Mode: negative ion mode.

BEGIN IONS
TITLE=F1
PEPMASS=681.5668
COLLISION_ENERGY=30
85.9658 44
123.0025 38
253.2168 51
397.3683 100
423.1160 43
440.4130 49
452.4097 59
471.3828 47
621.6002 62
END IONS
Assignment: Tentative composition C41H77O7-. RT = 1089 s

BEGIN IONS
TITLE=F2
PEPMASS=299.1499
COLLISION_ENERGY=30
59.0139 77 C2H3O2-
87.0089 32 C3H3O3-
217.0030 100
299.1508 47 C15H23O6- (precursor)
END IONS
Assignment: Tentative composition C15H23O6-. This ion alone may not settle the call. The spectrum may be mixed. RT = 1089 s

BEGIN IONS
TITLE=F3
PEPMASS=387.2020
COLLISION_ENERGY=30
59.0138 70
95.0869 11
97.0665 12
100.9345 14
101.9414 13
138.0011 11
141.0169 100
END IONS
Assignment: Tentative composition C19H31O8-. This scan alone may not settle the call. Some main peaks are unassigned, so the spectrum may be mixed. The spectrum may be mixed. RT = 1089 s

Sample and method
Sample origin: Caenorhabditis elegans
Mass spectrometer: Thermo Orbitrap ID-X Tribrid
Study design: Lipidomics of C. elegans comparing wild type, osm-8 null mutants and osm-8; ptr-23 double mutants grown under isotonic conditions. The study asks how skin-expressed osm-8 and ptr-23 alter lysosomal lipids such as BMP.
Method: negative mode lipidomics, C18
Medium: NGM plates with OP50, 51 mM NaCl
Material: whole worms (day 1 adults)
Genotype: osm-8(dr170) mutant
Time: day 1 adult
Project: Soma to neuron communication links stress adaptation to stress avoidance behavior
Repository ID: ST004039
